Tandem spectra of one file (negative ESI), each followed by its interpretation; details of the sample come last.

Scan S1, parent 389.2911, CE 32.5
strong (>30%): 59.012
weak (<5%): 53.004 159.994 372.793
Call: Best ion formula, uncertain: C21H41O6-. The spectrum may be mixed. Retention 3.2 min.

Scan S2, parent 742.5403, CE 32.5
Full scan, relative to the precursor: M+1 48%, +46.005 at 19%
strong (>30%): 281.249 [C18H33O2-]
medium (5-30%): 92.097 92.104 247.241 273.855 276.330 279.233 [C18H31O2-] 429.666 529.945
Call: Tentatively the lipid PE 36:2 (C41H78NO8P, [M-H]-). (p = 0.69). Retention 3.6 min.

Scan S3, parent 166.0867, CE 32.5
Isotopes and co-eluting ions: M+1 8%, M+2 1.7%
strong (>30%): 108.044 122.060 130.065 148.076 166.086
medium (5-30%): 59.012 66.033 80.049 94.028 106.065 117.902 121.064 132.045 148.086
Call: Mass differences fit H2O to 148.076, 2 H2O to 130.065, CH3NO to 121.064. Retention 3.7 min.

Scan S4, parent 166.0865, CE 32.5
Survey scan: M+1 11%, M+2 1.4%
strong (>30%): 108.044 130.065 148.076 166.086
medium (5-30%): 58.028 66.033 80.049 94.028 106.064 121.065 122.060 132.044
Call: Mass differences fit H2O to 148.076, 2 H2O to 130.065, CH3NO to 121.065. Retention 3.6 min.

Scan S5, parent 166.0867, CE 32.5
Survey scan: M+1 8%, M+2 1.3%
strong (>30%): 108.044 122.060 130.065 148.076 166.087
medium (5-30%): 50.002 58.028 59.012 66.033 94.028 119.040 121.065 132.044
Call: Mass differences fit H2O to 148.076, 2 H2O to 130.065, CH3NO to 121.065. Retention 4.0 min.

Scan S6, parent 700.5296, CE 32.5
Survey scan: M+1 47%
strong (>30%): 281.249 [C18H33O2-]
medium (5-30%): 61.987 75.030 78.958 92.101 99.035 112.012 120.130 253.217 [C16H29O2-] 255.233 [C16H31O2-] 384.268 449.945 451.897
Call: Ion C39H75NO7P-, likely [M-H]- of C39H76NO7P; structure open. This scan alone may not settle the call. (p = 0.92). Retention 3.5 min.

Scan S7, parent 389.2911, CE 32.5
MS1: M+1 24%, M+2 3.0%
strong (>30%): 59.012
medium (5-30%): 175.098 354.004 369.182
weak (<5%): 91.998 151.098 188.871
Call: Best ion formula, uncertain: C21H41O6-. Retention 5.0 min.

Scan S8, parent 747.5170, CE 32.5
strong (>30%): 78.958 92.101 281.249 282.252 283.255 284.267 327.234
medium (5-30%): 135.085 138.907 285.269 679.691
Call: The ion is C40H76O10P-. This scan alone may not settle the call. Much of the strong signal is not assigned to this ion. The spectrum may be mixed. Retention 3.4 min.

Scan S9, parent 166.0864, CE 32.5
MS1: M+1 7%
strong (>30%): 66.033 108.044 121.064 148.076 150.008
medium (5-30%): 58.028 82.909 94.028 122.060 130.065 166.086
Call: Mass differences fit H2O to 148.076, 2 H2O to 130.065, CH3NO to 121.064. Retention 3.4 min.

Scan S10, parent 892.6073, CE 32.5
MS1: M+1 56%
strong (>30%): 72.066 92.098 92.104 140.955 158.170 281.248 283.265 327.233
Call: Best ion formula, uncertain: C50H87NO10P-. Much of the strong signal is not assigned to this ion. Retention 3.4 min.

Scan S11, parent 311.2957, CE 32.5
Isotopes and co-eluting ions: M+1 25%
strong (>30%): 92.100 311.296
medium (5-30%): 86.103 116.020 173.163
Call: The ion is C20H39O2-. Retention 3.1 min.

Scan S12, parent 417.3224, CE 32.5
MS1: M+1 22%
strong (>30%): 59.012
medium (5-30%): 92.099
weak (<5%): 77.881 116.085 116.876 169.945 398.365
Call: Best ion formula, uncertain: C23H45O6-. Retention 3.2 min.

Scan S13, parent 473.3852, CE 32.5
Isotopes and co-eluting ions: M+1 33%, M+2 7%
strong (>30%): 219.087 [C9H15O6-] 387.275 [C21H39O6-] 457.355 473.386 [C27H53O6- (precursor)]
medium (5-30%): 59.012 92.101 143.911 238.734
Call: Best ion formula, uncertain: C27H53O6-. This scan alone may not settle the call. (p = 0.69). Retention 3.4 min.

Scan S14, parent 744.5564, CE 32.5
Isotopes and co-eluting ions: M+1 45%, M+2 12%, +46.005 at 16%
strong (>30%): 281.249 [C18H33O2-]
medium (5-30%): 86.005 168.026 246.005 282.899 282.930 283.265 [C18H35O2-]
Call: Likely the lipid PE 36:1 (C41H80NO8P, [M-H]-). (p = 0.81). Retention 3.7 min.

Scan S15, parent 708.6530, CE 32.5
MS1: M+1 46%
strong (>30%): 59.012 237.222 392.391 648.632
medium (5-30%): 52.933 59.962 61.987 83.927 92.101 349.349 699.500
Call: Best ion formula, uncertain: C44H86NO5-. This scan alone may not settle the call. Much of the strong signal is not assigned to this ion. Retention 3.7 min.

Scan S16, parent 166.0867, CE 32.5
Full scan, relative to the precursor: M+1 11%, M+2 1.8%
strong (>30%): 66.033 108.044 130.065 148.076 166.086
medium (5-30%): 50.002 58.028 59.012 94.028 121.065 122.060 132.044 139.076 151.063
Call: Mass differences fit H2O to 148.076, HCN to 139.076, 2 H2O to 130.065, CH3NO to 121.065. Retention 4.1 min.

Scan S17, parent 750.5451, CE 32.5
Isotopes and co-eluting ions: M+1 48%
strong (>30%): 303.234 [C20H31O2-]
medium (5-30%): 78.958 140.011 [C6H4O4-•] 331.264 [C22H35O2-] 446.304 [C23H45NO5P-]
weak (<5%): 59.012 259.243 [C19H31-] 438.393 451.415 [C29H55O3-] 464.312 570.102 592.727 663.767 697.869
Call: Likely the lipid PE O-38:5 (C43H78NO7P, [M-H]-). (p = 0.86). Retention 3.5 min.

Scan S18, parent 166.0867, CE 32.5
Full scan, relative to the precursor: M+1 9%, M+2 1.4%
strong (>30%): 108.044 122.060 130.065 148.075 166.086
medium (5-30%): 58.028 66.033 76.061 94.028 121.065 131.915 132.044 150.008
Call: Mass differences fit H2O to 148.075, 2 H2O to 130.065, CH3NO to 121.065. Retention 4.3 min.

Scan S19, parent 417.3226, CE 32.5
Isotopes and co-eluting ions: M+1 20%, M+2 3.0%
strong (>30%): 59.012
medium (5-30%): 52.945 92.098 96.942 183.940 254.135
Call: Best ion formula, uncertain: C23H45O6-. This scan alone may not settle the call. Retention 3.5 min.

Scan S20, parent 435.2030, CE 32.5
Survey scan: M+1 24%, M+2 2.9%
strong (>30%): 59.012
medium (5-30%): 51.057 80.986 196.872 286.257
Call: Best ion formula, uncertain: C23H31O8-. This scan alone may not settle the call. Retention 4.4 min.

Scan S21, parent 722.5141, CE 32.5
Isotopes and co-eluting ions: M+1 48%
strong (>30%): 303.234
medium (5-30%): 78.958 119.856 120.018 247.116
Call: Ion C41H73NO7P-, likely [M-H]- of C41H74NO7P; structure open. (p = 0.78). Retention 3.5 min.

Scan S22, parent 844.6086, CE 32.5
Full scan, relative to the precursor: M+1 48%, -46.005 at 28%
strong (>30%): 281.249 [C18H33O2-]
medium (5-30%): 59.012 279.230 571.181
weak (<5%): 75.911 105.059 135.156 137.139 310.162 469.129 547.946 777.190
Call: Best ion formula, uncertain: C46H87NO10P-. This scan alone may not settle the call. (p = 0.71). Retention 3.6 min.

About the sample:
Source: Homo sapiens
MS platform: Thermo Q Exactive Orbitrap
Material: melanoma cells
Extract: methanol
Method: negative ion mode, C18 reversed phase
Strain: A375
Run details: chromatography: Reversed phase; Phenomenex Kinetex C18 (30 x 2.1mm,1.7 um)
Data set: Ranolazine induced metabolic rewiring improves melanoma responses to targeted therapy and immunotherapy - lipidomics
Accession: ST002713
